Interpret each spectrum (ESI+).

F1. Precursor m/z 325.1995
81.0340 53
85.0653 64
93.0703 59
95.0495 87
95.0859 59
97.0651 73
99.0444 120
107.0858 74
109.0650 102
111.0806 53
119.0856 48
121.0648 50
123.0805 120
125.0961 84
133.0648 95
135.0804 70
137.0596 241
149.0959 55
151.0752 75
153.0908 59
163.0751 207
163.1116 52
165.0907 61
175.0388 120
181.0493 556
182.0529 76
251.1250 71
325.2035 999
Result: Fragments with one fitting formula: 109.0650 C7H9O+, 107.0858 C8H11+, 99.0444 C5H7O2+, 97.0651 C6H9O+, 95.0495 C6H7O+. Candidate ion formulas, none certain: C18H29O5+ (92% of fragment height). Retention time: 2.6 min.

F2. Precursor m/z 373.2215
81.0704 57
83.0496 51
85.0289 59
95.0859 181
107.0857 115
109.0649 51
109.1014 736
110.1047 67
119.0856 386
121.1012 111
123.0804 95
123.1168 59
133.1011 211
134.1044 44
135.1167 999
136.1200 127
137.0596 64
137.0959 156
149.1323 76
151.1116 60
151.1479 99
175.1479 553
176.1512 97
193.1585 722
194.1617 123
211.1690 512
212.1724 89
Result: Mass differences fit C6H10O5 to 211.1690, C6H12O6 to 193.1585. Likely formula C19H32O7 ([M+H]+, ion C19H33O7+). Retention time: 2.6 min.
Ranked candidates for C19H32O7 [M+H]+: CC1=CC(=O)CC(C)(C)C1CCC(C)OC1OC(CO)C(O)C(O)C1O: 0.12 | none of these: 0.88

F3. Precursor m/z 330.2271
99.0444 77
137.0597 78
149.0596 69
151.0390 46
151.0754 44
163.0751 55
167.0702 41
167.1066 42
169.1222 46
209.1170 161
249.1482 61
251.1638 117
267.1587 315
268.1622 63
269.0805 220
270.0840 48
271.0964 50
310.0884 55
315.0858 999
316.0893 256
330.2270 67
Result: Ion formula probably C17H32NO5+. This scan alone may not settle the call. Much of the strong signal is not assigned to this ion. Retention time: 2.7 min.

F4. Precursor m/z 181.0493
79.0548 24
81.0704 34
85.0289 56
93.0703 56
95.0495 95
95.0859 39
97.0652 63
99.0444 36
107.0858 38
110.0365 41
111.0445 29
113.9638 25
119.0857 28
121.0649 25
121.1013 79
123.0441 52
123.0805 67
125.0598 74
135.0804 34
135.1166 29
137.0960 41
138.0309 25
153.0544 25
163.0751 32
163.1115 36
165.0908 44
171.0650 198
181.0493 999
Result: Mass differences fit CO to 153.0544, C3H2O3 to 95.0495. Ion formula C9H9O4+; adduct and structure open. May be an in-source fragment. Retention time: 2.7 min.

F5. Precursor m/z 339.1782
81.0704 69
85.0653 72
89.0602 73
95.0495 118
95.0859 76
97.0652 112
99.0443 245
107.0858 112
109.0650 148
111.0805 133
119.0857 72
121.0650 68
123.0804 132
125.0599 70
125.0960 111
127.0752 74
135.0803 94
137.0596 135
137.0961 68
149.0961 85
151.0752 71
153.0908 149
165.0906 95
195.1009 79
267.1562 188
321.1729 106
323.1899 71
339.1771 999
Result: Fragments with one fitting formula: 111.0805 C7H11O+, 109.0650 C7H9O+, 99.0443 C5H7O2+, 97.0652 C6H9O+, 95.0495 C6H7O+. Retention time: 2.6 min.

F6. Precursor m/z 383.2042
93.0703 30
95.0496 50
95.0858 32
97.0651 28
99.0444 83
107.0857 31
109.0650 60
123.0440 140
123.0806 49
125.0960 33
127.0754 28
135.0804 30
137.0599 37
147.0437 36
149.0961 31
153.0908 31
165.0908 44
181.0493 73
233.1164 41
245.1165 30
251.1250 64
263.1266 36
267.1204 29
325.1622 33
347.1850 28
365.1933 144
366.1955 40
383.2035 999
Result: Mass differences fit H2O to 365.1933. Ion formula probably C18H32NaO7+. Retention time: 2.6 min.

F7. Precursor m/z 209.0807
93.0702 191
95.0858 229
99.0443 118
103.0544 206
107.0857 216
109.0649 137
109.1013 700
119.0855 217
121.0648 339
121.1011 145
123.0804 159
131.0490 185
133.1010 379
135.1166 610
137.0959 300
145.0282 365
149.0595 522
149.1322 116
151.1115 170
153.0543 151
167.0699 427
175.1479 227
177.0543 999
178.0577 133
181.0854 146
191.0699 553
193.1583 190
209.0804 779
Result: Mass differences fit H2O to 191.0699, CH4O to 177.0543, C2H2O to 167.0699, C2H4O2 to 149.0595. [M+H]+ of C11H12O4; best candidate, uncertain: Sinapaldehyde, COc1cc(C=CC=O)cc(OC)c1O. Retention time: 2.7 min.
Ranked candidates for C11H12O4 [M+H]+: Sinapaldehyde, COc1cc(C=CC=O)cc(OC)c1O: 0.53 | none of these: 0.47

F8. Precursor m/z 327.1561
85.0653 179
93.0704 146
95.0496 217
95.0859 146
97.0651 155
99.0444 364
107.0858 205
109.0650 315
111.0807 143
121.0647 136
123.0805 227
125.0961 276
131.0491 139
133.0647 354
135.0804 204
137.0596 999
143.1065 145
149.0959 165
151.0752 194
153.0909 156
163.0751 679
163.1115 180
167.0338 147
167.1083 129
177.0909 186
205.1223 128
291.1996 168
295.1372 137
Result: Fragments with one fitting formula: 163.1115 C11H15O+, 109.0650 C7H9O+, 107.0858 C8H11+, 99.0444 C5H7O2+, 95.0496 C6H7O+. Candidate ion formulas, none certain: C13H28O7P+ (96% of fragment height); C18H24NaO4+ (96% of fragment height). If right, neutral C13H27O7P, [M+H]+. Retention time: 2.7 min.

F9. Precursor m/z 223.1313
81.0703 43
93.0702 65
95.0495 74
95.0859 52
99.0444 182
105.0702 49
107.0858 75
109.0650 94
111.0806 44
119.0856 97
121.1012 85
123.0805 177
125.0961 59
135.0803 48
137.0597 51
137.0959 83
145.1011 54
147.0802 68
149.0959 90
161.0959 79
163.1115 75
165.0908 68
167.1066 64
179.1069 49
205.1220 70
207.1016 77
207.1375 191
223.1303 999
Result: Mass differences fit H2O to 205.1220, C2H4O2 to 163.1115. Fragments with one fitting formula: 163.1115 C11H15O+, 137.0959 C9H13O+, 119.0856 C9H11+, 109.0650 C7H9O+, 99.0444 C5H7O2+. Retention time: 2.6 min.

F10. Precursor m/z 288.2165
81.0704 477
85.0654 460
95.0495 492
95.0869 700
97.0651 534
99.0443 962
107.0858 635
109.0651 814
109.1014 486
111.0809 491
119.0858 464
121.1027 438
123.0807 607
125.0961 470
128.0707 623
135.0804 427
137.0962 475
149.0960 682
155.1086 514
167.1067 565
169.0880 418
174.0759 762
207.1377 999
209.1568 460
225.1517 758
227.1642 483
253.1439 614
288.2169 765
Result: Ion formula probably C15H30NO4+. Retention time: 2.7 min.

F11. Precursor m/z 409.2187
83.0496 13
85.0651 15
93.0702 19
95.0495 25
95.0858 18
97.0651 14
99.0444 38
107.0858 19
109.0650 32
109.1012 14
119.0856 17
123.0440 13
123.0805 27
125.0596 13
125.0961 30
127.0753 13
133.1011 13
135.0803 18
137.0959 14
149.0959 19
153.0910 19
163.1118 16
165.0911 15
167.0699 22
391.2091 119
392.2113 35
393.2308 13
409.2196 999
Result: Mass differences fit H2O to 391.2091. Likely formula C20H34O7 ([M+Na]+, ion C20H34NaO7+). Retention time: 2.7 min.

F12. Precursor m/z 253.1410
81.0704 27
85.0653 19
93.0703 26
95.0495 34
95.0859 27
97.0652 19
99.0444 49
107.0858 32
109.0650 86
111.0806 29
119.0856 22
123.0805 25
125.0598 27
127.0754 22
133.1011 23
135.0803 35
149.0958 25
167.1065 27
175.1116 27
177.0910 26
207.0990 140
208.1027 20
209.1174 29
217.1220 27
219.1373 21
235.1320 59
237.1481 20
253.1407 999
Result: Mass differences fit C2H6O to 207.0990. Ion formula probably C12H22NaO4+. The call may need more than this one scan. Retention time: 2.6 min.

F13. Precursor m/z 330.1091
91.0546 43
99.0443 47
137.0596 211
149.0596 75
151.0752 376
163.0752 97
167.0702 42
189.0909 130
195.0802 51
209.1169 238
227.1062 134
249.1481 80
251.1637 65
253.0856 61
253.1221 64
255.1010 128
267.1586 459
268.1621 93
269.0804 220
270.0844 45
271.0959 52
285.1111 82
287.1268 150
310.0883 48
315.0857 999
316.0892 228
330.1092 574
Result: Probably not a sample metabolite as such: calcium adduct ion, CaC12H22N2O6+. Retention time: 2.7 min.

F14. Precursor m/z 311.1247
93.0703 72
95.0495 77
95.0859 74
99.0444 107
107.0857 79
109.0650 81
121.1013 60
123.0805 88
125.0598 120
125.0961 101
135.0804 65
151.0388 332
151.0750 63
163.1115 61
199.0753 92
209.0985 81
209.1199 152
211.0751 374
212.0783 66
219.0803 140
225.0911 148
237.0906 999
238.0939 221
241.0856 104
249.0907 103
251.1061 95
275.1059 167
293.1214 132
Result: Fragments with one fitting formula: 125.0598 C7H9O2+, 109.0650 C7H9O+, 107.0857 C8H11+, 99.0444 C5H7O2+, 95.0495 C6H7O+. Retention time: 2.8 min.

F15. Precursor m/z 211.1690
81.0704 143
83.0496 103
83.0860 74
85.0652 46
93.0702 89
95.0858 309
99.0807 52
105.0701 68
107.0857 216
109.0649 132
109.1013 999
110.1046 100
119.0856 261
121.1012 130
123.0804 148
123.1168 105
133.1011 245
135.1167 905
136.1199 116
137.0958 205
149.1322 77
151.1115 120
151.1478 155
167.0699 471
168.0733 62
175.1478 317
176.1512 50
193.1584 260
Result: Mass differences fit H2O to 193.1584, 2 H2O to 175.1478, C2H4O2 to 151.1478. Likely formula C13H22O2 ([M+H]+, ion C13H23O2+). Retention time: 2.7 min.

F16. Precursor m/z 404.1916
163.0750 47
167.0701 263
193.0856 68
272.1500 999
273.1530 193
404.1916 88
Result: Mass differences fit C5H8O4 to 272.1500. Likely formula C19H25N5O5 ([M+H]+, ion C19H26N5O5+). Retention time: 2.8 min.
Ranked candidates for C19H25N5O5 [M+H]+: CCCCCC(=O)Cc1cnc2c3ncn(C4OC(CO)C(O)C4O)c3ncn12 (in silico): 0.18 | Nc1nc(C#CCCCC2(O)CCC2)nc2c1ncn2C1OC(CO)C(O)C1O: 0.03 | none of these: 0.79

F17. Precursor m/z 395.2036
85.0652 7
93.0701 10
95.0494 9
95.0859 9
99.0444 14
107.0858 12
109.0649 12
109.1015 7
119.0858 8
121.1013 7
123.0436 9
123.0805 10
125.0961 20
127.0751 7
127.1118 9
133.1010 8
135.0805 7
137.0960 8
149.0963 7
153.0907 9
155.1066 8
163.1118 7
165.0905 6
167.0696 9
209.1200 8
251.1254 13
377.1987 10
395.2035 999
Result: Likely formula C19H32O7 ([M+Na]+, ion C19H32NaO7+). Retention time: 2.7 min.

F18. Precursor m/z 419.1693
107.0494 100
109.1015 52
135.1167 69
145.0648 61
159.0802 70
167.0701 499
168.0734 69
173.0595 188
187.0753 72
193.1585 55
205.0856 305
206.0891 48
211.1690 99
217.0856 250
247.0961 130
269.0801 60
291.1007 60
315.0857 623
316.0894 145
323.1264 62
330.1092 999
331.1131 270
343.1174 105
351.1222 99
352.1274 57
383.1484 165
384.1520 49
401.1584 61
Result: Mass differences fit 2 H2O to 383.1484. Likely syringaresinol, COc1cc(C2OCC3C(c4cc(OC)c(O)c(OC)c4)OCC23)cc(OC)c1O or a close isomer (C22H26O8, [M+H]+). Retention time: 2.8 min.
Ranked candidates for C22H26O8 [M+H]+: syringaresinol, COc1cc(C2OCC3C(c4cc(OC)c(O)c(OC)c4)OCC23)cc(OC)c1O: 0.44 | none of these: 0.56

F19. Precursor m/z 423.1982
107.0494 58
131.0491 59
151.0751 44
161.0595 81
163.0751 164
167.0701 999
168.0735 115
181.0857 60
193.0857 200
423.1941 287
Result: Fragments with one fitting formula: 107.0494 C7H7O+. Candidate ion formulas, none certain: C26H31O3S+ (90% of fragment height); C20H32NaO8+ (90% of fragment height); C17H31N2O10+ (94% of fragment height). Retention time: 2.7 min.

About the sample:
Listed for the study as a whole: Homo sapiens, environmental samples
Mass spectrometer: Orbitrap (Q-Exactive)
Study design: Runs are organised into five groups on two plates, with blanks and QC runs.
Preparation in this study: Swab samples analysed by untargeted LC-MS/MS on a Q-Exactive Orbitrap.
Sample: material: swab
Accession: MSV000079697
